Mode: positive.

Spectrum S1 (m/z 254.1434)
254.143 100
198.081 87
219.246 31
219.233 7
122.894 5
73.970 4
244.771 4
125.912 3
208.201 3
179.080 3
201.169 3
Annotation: [M+H]+ of C11H19N5S, probably Irgarol, CSc1nc(NC2CC2)nc(NC(C)(C)C)n1. Confidence 0.72. Elutes at 14.7 min.
Structure candidates for C11H19N5S [M+H]+, most likely first: Irgarol, CSc1nc(NC2CC2)nc(NC(C)(C)C)n1, p=0.72; something else, p=0.28
Assigned peaks: 254.143 C11H20N5S+ (precursor); 198.081 C7H12N5S+ (loss of C4H8)

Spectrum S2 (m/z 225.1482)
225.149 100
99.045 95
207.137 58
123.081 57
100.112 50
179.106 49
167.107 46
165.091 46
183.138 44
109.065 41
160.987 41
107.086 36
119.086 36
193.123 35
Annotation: Likely formula C13H20O3 ([M+H]+, ion C13H21O3+). Confidence 0.78. Elutes at 14.8 min.
Assigned peaks: 225.149 C13H21O3+ (precursor); 207.137 C13H19O2+ (loss of H2O); 193.123 C12H17O2+ (loss of CH4O); 183.138 C11H19O2+ (loss of C2H2O); 179.106 C11H15O2+ (loss of C2H6O); 167.107 C10H15O2+ (loss of C3H6O); 165.091 C10H13O2+ (loss of C3H8O); 123.081 C8H11O+ (loss of C5H10O2); 119.086 C9H11+ (loss of C4H10O3); 109.065 C7H9O+ (loss of C6H12O2); 107.086 C8H11+ (loss of C5H10O3); 99.045 C5H7O2+ (loss of C8H14O)

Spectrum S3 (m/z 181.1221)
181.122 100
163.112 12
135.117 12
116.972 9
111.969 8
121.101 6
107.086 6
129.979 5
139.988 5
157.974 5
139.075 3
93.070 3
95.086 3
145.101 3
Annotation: Likely Dihydroactinidiolide, CC1(C)CCCC2(C)OC(=O)C=C12 or a close isomer (C11H16O2, [M+H]+). Confidence 0.74. Elutes at 14.8 min.
Structure candidates for C11H16O2 [M+H]+, most likely first: Dihydroactinidiolide, CC1(C)CCCC2(C)OC(=O)C=C12, p=0.42; something else, p=0.58
Assigned peaks: 181.122 C11H17O2+ (precursor); 163.112 C11H15O+ (loss of H2O); 145.101 C11H13+ (loss of 2 H2O); 139.075 C8H11O2+ (loss of C3H6); 135.117 C10H15+ (loss of CH2O2); 121.101 C9H13+ (loss of C2H4O2); 107.086 C8H11+ (loss of C3H6O2); 95.086 C7H11+ (loss of C4H6O2); 93.070 C7H9+ (loss of C4H8O2)

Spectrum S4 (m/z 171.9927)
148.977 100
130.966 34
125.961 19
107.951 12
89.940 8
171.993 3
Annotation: Reads as inorganic or metal-containing ion. Confidence 0.80. Elutes at 15.3 min.

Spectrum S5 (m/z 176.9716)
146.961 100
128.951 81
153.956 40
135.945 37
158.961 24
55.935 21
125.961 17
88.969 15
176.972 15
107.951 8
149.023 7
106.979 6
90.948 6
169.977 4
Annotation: Reads as inorganic or metal-containing ion. Confidence 0.80. Elutes at 15.3 min.

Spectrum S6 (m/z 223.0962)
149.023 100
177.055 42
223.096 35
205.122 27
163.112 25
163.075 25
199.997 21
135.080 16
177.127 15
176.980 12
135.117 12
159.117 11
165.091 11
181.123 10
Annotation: Tentatively Diethyl phthalate, CCOC(=O)c1ccccc1C(=O)OCC or a related isomer (C12H14O4, [M+H]+). Confidence 0.60. Elutes at 15.0 min.
Structure candidates for C12H14O4 [M+H]+, most likely first: Diethyl phthalate, CCOC(=O)c1ccccc1C(=O)OCC, p=0.46; something else, p=0.54
Assigned peaks: 223.096 C12H15O4+ (precursor); 177.055 C10H9O3+ (loss of C2H6O); 165.091 C10H13O2+ (loss of C2H2O2); 163.075 C10H11O2+ (loss of C2H4O2); 149.023 C8H5O3+ (loss of C4H10O); 135.117 C10H15+ (loss of C2O4); 135.080 C9H11O+ (loss of C3H4O3)

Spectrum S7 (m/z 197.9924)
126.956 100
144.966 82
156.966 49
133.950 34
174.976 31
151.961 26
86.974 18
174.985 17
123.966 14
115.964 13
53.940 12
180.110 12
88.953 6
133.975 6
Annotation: Reads as inorganic or metal-containing ion. Confidence 0.80. Elutes at 15.6 min.

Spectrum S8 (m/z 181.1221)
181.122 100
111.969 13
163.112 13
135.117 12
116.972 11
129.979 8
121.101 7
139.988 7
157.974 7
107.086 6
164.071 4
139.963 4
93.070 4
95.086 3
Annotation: Ion formula C11H17O2+; adduct and structure open. Confidence 1.00. Elutes at 15.9 min.
Assigned peaks: 181.122 C11H17O2+ (precursor); 163.112 C11H15O+ (loss of H2O); 135.117 C10H15+ (loss of CH2O2); 121.101 C9H13+ (loss of C2H4O2); 107.086 C8H11+ (loss of C3H6O2); 95.086 C7H11+ (loss of C4H6O2); 93.070 C7H9+ (loss of C4H8O2)

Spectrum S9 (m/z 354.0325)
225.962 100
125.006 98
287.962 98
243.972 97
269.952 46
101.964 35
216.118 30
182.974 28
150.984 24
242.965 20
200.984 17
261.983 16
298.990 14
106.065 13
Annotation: Reads as inorganic or metal-containing ion. Confidence 0.80. Elutes at 14.8 min.

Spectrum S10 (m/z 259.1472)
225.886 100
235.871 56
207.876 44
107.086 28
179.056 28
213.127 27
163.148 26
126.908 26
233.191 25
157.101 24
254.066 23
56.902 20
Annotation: Low-mass fragments fit 163.148 C12H19+, 157.101 C12H13+, 107.086 C8H11+. Elutes at 16.9 min.

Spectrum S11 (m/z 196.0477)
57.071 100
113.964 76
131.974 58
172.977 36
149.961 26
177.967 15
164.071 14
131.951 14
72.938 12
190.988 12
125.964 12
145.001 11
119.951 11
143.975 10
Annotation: No annotation. Elutes at 15.3 min.

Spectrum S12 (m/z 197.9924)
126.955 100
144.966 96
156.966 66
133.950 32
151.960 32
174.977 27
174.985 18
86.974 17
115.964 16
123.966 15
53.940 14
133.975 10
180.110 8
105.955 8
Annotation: Reads as inorganic or metal-containing ion. Confidence 0.80. Elutes at 16.1 min.

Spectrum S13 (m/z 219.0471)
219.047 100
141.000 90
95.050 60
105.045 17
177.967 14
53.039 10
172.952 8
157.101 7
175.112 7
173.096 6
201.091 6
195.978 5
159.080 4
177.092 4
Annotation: Tentatively Diphenylsulfone, O=S(=O)(c1ccccc1)c1ccccc1 (C12H10O2S, [M+H]+). Likely class: Benzene and substituted derivatives. Confidence 0.68. Elutes at 15.0 min.
Structure candidates for C12H10O2S [M+H]+, most likely first: Diphenylsulfone, O=S(=O)(c1ccccc1)c1ccccc1, p=0.68; something else, p=0.32
Assigned peaks: 219.047 C12H11O2S+ (precursor); 159.080 C11H11O+ (loss of COS); 141.000 C6H5O2S+ (loss of C6H6); 95.050 C6H7O+ (loss of C6H4OS); 53.039 C4H5+ (loss of C8H6O2S)

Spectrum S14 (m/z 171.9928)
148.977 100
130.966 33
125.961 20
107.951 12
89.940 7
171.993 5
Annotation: Reads as inorganic or metal-containing ion. Confidence 0.80. Elutes at 16.8 min.

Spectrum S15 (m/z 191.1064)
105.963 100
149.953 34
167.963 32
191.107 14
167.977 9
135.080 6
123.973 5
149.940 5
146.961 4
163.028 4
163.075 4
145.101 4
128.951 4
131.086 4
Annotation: Best ion formula, uncertain: C12H15O2+. Some main peaks are unassigned, so the spectrum may be mixed. Elutes at 16.0 min.

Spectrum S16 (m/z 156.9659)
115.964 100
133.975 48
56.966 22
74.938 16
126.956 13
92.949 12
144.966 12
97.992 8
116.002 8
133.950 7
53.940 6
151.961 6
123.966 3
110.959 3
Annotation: Reads as inorganic or metal-containing ion. Confidence 0.80. Elutes at 15.3 min.

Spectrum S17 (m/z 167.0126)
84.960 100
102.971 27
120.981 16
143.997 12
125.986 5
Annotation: Reads as inorganic or metal-containing ion. Confidence 0.80. Elutes at 16.1 min.

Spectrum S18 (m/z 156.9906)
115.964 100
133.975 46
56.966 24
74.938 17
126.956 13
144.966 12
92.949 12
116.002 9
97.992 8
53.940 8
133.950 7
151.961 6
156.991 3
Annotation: Reads as inorganic or metal-containing ion. Confidence 0.80. Elutes at 15.4 min.

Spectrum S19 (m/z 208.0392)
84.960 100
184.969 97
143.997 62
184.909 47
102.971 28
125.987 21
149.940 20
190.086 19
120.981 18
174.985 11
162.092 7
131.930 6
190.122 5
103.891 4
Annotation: Reads as inorganic or metal-containing ion. Confidence 0.80. Elutes at 15.4 min.

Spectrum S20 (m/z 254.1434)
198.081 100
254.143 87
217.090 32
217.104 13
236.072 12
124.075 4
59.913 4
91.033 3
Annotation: [M+H]+ of C11H19N5S, probably Irgarol, CSc1nc(NC2CC2)nc(NC(C)(C)C)n1. Likely class: Triazines. A better scan would help confirm this. Confidence 0.88. Elutes at 15.2 min.
Structure candidates for C11H19N5S [M+H]+, most likely first: Irgarol, CSc1nc(NC2CC2)nc(NC(C)(C)C)n1, p=0.88; something else, p=0.12
Assigned peaks: 254.143 C11H20N5S+ (precursor); 198.081 C7H12N5S+ (loss of C4H8)

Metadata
Species named by the depositors: Synechococcus and Environmental
Acquired on: Q-Exactive HF
Preparation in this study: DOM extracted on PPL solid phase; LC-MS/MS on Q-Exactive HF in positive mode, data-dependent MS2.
Sample: method: Q-Exactive HF, positive mode, MS2
Dataset: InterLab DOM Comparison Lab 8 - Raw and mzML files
